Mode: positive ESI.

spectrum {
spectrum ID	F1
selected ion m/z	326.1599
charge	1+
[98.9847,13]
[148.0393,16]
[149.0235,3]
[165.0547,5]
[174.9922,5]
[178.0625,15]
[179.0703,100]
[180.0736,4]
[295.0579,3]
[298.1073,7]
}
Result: Ion formula probably C16H24NO6+. Observed at 27.2 min.
Assigned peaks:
  179.0703: C10H11O3+ (loss of C6H13NO3)
  178.0625: C10H10O3+•
  165.0547: C9H9O3+ (loss of C7H15NO3)

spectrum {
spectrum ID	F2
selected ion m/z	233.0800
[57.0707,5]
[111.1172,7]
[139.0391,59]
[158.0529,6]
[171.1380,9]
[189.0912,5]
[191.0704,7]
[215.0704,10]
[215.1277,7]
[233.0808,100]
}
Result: Likely formula C13H12O4 ([M+H]+, ion C13H13O4+). Observed at 27.4 min.
Assigned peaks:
  233.0808: C13H13O4+ (precursor)
  215.0704: C13H11O3+ (loss of H2O)
  191.0704: C11H11O3+ (loss of C2H2O)
  189.0912: C12H13O2+ (loss of CO2)
  139.0391: C7H7O3+ (loss of C6H6O)

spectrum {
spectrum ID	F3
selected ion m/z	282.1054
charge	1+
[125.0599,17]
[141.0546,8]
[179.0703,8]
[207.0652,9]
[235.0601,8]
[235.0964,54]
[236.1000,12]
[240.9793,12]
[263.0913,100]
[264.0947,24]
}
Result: Likely calcium adduct ion: CaC9H24NO4S+. Observed at 27.4 min.

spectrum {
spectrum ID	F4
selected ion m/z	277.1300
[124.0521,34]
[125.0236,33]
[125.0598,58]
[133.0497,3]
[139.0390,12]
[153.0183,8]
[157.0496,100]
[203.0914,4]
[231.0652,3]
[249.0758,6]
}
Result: Tentatively Triethyl citrate, CCOC(=O)CC(O)(CC(=O)OCC)C(=O)OCC or a related isomer (C12H20O7, [M+H]+). Observed at 27.4 min.
Assigned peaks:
  157.0496: C7H9O4+ (loss of C5H12O3)
  139.0390: C7H7O3+ (loss of C5H14O4)
  125.0598: C7H9O2+ (loss of C5H12O5)
  125.0236: C6H5O3+ (loss of C6H16O4)
  124.0521: C7H8O2+•
Structure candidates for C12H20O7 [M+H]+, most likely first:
  Triethyl citrate, CCOC(=O)CC(O)(CC(=O)OCC)C(=O)OCC: 37%
  something else: 63%

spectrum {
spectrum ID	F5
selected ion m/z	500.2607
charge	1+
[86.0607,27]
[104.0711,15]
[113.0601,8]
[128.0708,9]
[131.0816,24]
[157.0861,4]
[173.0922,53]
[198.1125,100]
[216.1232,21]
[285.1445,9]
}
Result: Small ions: 173.0922 C7H13N2O3+, 131.0816 C5H11N2O2+, 128.0708 C6H10NO2+, 113.0601 C6H9O2+, 104.0711 C4H10NO2+, 86.0607 C4H8NO+. Formula candidates: C23H38N3O9+ 0.16. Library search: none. Observed at 27.5 min.

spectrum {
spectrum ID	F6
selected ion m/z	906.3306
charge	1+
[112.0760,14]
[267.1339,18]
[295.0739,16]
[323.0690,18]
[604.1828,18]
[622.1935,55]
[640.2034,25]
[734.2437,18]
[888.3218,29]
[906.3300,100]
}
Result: Precursor loses H2O to 888.3218. Small ions: 112.0760 C6H10NO+. Formula: undetermined. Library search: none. Observed at 27.6 min.

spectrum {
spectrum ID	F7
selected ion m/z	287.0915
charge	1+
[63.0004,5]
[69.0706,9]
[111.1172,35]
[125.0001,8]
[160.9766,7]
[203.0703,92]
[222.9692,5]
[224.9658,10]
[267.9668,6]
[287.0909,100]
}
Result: Ion formula probably C16H15O5+. Observed at 27.7 min.
Assigned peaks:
  287.0909: C16H15O5+ (precursor)
  203.0703: C12H11O3+ (loss of C4H4O2)
  69.0706: C5H9+

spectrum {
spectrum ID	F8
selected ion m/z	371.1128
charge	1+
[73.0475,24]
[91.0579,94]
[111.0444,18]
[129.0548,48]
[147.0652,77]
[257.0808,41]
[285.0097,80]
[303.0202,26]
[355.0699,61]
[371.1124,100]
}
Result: Likely formula C20H18O7 ([M+H]+, ion C20H19O7+). Observed at 27.7 min.

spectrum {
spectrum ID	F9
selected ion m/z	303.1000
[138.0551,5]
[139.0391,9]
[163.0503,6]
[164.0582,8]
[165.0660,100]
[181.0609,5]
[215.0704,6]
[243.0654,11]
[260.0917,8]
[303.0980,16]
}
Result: Likely calcium adduct ion: CaC12H20N2O3Na+. Observed at 27.9 min.

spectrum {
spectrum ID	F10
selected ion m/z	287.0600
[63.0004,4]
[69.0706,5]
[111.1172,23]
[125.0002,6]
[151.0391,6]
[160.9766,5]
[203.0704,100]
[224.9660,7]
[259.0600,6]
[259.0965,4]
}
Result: Small ions: 151.0391 C8H7O3+, 69.0706 C5H9+. Formula: undetermined. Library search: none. Observed at 28.0 min.

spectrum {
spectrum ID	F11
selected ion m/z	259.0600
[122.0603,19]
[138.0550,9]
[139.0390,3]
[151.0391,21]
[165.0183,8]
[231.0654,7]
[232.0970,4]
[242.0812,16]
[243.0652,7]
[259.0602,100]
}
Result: Ion formula probably C14H11O5+. Observed at 28.0 min.

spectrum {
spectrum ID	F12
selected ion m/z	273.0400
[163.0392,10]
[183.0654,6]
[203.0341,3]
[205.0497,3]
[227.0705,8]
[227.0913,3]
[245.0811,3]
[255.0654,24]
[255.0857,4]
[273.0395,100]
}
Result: Likely calcium adduct ion: CaC9H12N3O3Na+. Observed at 28.0 min.

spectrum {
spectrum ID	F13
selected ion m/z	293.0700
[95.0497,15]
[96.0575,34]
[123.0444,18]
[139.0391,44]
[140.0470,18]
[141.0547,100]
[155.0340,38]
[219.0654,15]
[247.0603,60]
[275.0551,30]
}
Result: Small ions: 141.0547 C7H9O3+, 139.0391 C7H7O3+, 123.0444 C7H7O2+, 95.0497 C6H7O+. Formula: undetermined. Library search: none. Observed at 28.2 min.

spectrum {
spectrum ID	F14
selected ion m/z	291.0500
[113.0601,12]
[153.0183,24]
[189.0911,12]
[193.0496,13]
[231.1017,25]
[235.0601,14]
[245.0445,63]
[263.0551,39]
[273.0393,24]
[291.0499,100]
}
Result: Likely formula C14H10O7 ([M+H]+, ion C14H11O7+). Observed at 28.2 min.
Assigned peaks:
  291.0499: C14H11O7+ (precursor)
  273.0393: C14H9O6+ (loss of H2O)
  263.0551: C13H11O6+ (loss of CO)
  245.0445: C13H9O5+ (loss of CH2O2)
  235.0601: C12H11O5+ (loss of C2O2)
  193.0496: C10H9O4+ (loss of C4H2O3)
  153.0183: C7H5O4+ (loss of C7H6O3)

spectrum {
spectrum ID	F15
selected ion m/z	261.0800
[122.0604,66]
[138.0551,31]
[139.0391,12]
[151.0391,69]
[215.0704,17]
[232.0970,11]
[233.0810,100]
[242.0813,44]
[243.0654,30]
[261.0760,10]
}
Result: Likely calcium adduct ion: CaC10H20NO2Cl+. Observed at 28.3 min.

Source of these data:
Species: Aspergillus nidulans
Mass spectrometer: Q Exactive
Preparation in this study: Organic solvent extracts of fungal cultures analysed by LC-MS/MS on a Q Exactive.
Run details: strain: FGSC A4; genotype: rpdA knockdown; extract: organic solvent extract
Dataset: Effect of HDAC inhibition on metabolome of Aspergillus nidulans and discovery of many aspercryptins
